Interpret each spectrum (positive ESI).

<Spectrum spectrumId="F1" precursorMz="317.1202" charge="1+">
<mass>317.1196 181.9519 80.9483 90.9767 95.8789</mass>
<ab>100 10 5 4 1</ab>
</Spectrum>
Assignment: Best ion formula, uncertain: C12H22NaO8+. Another ion of the same compound would help confirm this. Observed at 397 s.

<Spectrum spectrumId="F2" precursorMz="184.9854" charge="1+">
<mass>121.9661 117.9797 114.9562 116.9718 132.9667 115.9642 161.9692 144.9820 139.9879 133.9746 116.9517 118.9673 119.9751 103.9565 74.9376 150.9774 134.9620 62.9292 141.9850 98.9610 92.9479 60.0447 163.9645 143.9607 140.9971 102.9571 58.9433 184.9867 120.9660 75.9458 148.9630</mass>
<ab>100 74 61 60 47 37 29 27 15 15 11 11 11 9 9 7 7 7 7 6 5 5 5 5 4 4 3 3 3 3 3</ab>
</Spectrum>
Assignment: Likely inorganic or metal-containing ion. Estimated probability 0.80. Observed at 401 s.

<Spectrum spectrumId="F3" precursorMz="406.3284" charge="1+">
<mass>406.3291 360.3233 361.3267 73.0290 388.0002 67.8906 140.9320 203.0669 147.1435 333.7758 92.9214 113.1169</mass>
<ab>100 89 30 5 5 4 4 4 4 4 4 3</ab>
<ion>"C25H44NO3+ (precursor)" "C24H42NO+" "" "C3H5O2+" "" "" "" "" "" "" "" ""</ion>
</Spectrum>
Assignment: Best ion formula, uncertain: C25H44NO3+. A better scan would help confirm this. Estimated probability 0.67. Observed at 396 s.
Possible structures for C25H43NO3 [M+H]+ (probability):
- 0.24 2-amino-3-(4-hexadecoxyphenyl)propanoic acid, CCCCCCCCCCCCCCCCOc1ccc(CC(N)C(=O)O)cc1
- 0.04 2-(hexadecylamino)-3-(4-hydroxyphenyl)propanoic acid, CCCCCCCCCCCCCCCCNC(Cc1ccc(O)cc1)C(=O)O
- 0.72 something else

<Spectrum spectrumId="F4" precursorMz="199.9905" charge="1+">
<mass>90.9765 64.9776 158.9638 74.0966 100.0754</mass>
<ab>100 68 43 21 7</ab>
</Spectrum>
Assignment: Likely inorganic or metal-containing ion. Estimated probability 0.80. Observed at 399 s.

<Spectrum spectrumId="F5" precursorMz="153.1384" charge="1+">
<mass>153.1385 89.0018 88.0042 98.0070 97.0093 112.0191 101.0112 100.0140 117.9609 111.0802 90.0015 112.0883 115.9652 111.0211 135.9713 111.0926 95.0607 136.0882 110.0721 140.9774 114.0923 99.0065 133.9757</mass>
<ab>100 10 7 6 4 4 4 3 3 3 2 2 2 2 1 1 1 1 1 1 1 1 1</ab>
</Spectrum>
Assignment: The ion is C9H17N2+. Another ion of the same compound would help confirm this. Observed at 395 s.

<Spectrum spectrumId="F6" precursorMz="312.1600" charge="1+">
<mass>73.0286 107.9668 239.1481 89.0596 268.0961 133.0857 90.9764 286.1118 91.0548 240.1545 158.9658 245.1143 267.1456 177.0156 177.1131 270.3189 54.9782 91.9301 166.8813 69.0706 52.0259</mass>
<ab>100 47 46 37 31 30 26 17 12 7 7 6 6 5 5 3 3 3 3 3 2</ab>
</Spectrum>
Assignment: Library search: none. No confident formula. Fragments with one fitting formula: 91.0548 C7H7+, 89.0596 C4H9O2+, 73.0286 C3H5O2+. Observed at 399 s.

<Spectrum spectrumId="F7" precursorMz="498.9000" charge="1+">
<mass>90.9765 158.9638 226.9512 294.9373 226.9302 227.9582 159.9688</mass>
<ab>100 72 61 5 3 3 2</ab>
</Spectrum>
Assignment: Reads as salt cluster ion (C7H3O10F6Na6+). Estimated probability 0.96. Observed at 396 s.

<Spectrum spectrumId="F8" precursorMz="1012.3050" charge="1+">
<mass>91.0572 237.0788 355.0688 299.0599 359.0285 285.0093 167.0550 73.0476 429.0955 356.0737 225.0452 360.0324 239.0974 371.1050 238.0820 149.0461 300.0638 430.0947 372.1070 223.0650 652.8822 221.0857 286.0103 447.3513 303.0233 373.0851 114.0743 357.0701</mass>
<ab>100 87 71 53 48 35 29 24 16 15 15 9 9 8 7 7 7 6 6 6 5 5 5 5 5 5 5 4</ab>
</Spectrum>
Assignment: Likely siloxane background ion. Estimated probability 0.95. Observed at 399 s.

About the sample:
Organism or sample type: Homo sapiens
Mass spectrometer: Q Exactive
Study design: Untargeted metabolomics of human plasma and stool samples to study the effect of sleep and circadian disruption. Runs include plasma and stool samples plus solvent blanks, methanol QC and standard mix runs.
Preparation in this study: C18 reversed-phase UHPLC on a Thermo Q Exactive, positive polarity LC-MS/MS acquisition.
Material: feces
Method: C18 RP-UHPLC, positive mode, Q Exactive
Data set: ONR HumanStudy
Repository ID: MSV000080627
